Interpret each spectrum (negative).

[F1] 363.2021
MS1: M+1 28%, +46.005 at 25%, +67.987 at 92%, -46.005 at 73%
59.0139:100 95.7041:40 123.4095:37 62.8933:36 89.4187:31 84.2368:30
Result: The ion is C17H31O8-. A better scan would help confirm this. Some main peaks are unassigned, so the spectrum may be mixed. Elutes at 18.7 min. Collision energy 30.

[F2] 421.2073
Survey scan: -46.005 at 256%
59.0140:100[C2H3O2-] 113.0606:88[C6H9O2-] 203.6181:69 94.1369:62 135.7785:54
Result: The ion is C19H33O10-. This ion alone may not settle the call. Elutes at 18.7 min. Collision energy 30.

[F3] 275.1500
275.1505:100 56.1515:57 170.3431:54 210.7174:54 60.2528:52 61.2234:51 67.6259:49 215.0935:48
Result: Best ion formula, uncertain: C13H23O6-. A better scan would help confirm this. Some main peaks are unassigned, so the spectrum may be mixed. The spectrum may be mixed. Elutes at 18.8 min. Collision energy 30.

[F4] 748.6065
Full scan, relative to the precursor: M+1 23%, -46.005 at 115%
112.9855:100[C2H2NaO4-] 83.0252:30 526.5239:5 568.6534:5 164.1999:5 383.4169:4 554.0493:4 91.1138:4 95.9171:4
Result: Best ion formula, uncertain: C43H83NNaO7-. This ion alone may not settle the call. Elutes at 18.8 min. Collision energy 30.

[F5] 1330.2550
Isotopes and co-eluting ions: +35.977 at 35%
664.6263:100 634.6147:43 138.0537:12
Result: Best ion formula, uncertain: C84H165N2O8-. This ion alone may not settle the call. Some main peaks are unassigned, so the spectrum may be mixed. Elutes at 18.8 min. Collision energy 30.

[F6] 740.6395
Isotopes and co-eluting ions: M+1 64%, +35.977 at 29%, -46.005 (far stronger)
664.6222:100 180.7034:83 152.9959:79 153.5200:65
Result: Best ion formula, uncertain: C44H86NO7-. This ion alone may not settle the call. Some main peaks are unassigned, so the spectrum may be mixed. Elutes at 18.8 min. Collision energy 30.

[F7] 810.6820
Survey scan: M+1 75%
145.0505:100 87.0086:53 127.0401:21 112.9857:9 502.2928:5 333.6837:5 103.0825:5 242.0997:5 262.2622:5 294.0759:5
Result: Formula: undetermined. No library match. Elutes at 18.7 min. Collision energy 30.

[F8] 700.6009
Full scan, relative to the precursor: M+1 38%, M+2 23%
664.6248:100[C42H82NO4- (loss of HCl)] 665.6276:21 422.4014:9[C27H52NO2-] 198.1023:8 106.0082:7 205.0381:7
Result: Likely the lipid Cer 42:1;O3 (C42H83NO4, [M+Cl]-). This ion alone may not settle the call. Elutes at 18.8 min. Collision energy 30.

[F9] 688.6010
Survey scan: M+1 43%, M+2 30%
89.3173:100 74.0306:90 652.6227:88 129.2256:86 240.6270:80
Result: The ion is C41H83ClNO4-. This ion alone may not settle the call. Some main peaks are unassigned, so the spectrum may be mixed. Elutes at 18.7 min. Collision energy 30.

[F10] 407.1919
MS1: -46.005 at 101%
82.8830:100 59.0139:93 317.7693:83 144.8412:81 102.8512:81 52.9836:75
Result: Best ion formula, uncertain: C18H31O10-. A better scan would help confirm this. Some main peaks are unassigned, so the spectrum may be mixed. Elutes at 18.7 min. Collision energy 30.

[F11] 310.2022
98.0249:100[C4H4NO2-] 218.1864:43 166.8898:41 63.0115:39[C4HN-•] 100.9300:38
Result: Best ion formula, uncertain: C17H28NO4-. A better scan would help confirm this. Elutes at 18.7 min. Collision energy 30.

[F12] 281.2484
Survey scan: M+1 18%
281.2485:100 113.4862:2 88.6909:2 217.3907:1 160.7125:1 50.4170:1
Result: The ion is C18H33O2-. May be an in-source fragment. Elutes at 18.7 min. Collision energy 30.

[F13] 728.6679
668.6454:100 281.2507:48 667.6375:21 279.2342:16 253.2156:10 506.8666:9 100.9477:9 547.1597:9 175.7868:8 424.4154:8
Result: Best ion formula, uncertain: C44H88NO6-. What was isolated is the M+2 isotope of that ion. The spectrum may be mixed. Elutes at 18.8 min. Collision energy 30.

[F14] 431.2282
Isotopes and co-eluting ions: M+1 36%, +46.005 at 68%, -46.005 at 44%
59.0139:100[C2H3O2-] 87.0087:83[C3H3O3-] 288.9488:30 380.7975:28
Result: Best ion formula, uncertain: C21H35O9-. Elutes at 18.7 min. Collision energy 30.

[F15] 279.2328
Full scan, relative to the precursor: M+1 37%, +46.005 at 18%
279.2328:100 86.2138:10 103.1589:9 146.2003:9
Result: Best ion formula, uncertain: C18H31O2-. May be an in-source fragment. Elutes at 18.7 min. Collision energy 30.

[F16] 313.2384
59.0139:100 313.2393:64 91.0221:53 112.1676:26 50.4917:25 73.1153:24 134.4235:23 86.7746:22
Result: Best ion formula, uncertain: C18H33O4-. A better scan would help confirm this. Some main peaks are unassigned, so the spectrum may be mixed. The spectrum may be mixed. Elutes at 18.7 min. Collision energy 30.

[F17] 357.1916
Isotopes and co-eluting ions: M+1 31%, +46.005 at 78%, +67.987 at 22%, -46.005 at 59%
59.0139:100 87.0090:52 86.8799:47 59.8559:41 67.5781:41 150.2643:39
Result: The ion is C18H29O7-. Some main peaks are unassigned, so the spectrum may be mixed. Elutes at 18.8 min. Collision energy 30.

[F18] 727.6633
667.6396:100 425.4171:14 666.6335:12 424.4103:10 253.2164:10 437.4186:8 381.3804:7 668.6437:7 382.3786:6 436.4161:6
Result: Best ion formula, uncertain: C44H88NO6-. What was isolated is the M+1 isotope of that ion. The spectrum may be mixed. Elutes at 18.8 min. Collision energy 30.

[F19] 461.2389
59.0139:100[C2H3O2-] 113.0607:26[C6H9O2-] 97.6160:24 72.4954:22 205.9543:22
Result: The ion is C22H37O10-. A better scan would help confirm this. The spectrum may be mixed. Elutes at 18.7 min. Collision energy 30.

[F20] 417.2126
59.0138:100[C2H3O2-] 58.1290:12 74.6860:11 73.6511:10 178.8791:10 260.0925:10
Result: Best ion formula, uncertain: C20H33O9-. The spectrum may be mixed. Elutes at 18.7 min. Collision energy 30.

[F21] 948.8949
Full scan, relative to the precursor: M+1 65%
664.6261:100[C42H82NO4-] 665.6320:17 875.7228:8 283.2601:8 254.2520:6 919.0378:6 302.0103:6
Result: Best ion formula, uncertain: C60H118NO6-. A better scan would help confirm this. Elutes at 18.8 min. Collision energy 30.

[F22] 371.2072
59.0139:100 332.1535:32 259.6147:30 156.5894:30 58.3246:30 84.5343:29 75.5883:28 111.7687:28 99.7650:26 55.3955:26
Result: The ion is C19H31O7-. A better scan would help confirm this. Some main peaks are unassigned, so the spectrum may be mixed. The spectrum may be mixed. Elutes at 18.7 min. Collision energy 30.

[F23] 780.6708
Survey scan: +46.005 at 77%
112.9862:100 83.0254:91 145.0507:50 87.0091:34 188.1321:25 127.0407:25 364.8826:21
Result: Formula: undetermined. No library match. Elutes at 18.8 min. Collision energy 30.

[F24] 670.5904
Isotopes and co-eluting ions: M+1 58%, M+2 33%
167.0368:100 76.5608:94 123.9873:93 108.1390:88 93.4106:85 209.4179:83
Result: The ion is C41H81ClNO3-. This ion alone may not settle the call. Some main peaks are unassigned, so the spectrum may be mixed. Elutes at 18.7 min. Collision energy 30.

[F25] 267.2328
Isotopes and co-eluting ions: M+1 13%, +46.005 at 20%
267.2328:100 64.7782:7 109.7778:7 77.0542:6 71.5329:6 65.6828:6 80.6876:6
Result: The ion is C17H31O2-. A better scan would help confirm this. Elutes at 18.8 min. Collision energy 30.

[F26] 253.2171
253.2165:100[C16H29O2- (precursor)] 209.1556:30[C13H21O2- (loss of C3H8)] 196.1729:11 171.1039:10 223.2608:9 59.0140:8[C2H3O2-] 91.8927:7
Result: The ion is C16H29O2-. A better scan would help confirm this. Elutes at 18.8 min. Collision energy 30.

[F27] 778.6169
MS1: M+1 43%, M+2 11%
112.9854:100[C2F3O2-]
Result: Likely the lipid Cer 42:1;O3 (C42H83NO4, [M+CF3COO]-). This ion alone may not settle the call. Elutes at 18.7 min. Collision energy 30.

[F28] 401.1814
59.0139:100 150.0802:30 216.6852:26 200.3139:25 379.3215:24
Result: Best ion formula, uncertain: C19H29O9-. Some main peaks are unassigned, so the spectrum may be mixed. The spectrum may be mixed. Elutes at 18.7 min. Collision energy 30.

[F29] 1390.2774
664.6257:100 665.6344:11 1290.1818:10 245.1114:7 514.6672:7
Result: Best ion formula, uncertain: C86H169N2O10-. This ion alone may not settle the call. Some main peaks are unassigned, so the spectrum may be mixed. Elutes at 18.8 min. Collision energy 30.

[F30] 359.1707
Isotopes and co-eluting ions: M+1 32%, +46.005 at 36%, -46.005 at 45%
59.0137:100[C2H3O2-] 84.7492:19 285.4901:18 57.0409:16
Result: The ion is C17H27O8-. A better scan would help confirm this. Elutes at 18.7 min. Collision energy 30.

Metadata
Sample origin: Caenorhabditis elegans
Acquired on: Thermo Orbitrap ID-X Tribrid
Study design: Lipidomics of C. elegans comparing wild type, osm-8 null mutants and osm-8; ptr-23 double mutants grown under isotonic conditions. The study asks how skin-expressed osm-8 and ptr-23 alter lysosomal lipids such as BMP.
Genotype: wild type
Method: negative mode lipidomics, C18
Material: whole worms (day 1 adults)
Time: day 1 adult
Medium: NGM plates with OP50, 51 mM NaCl
Title: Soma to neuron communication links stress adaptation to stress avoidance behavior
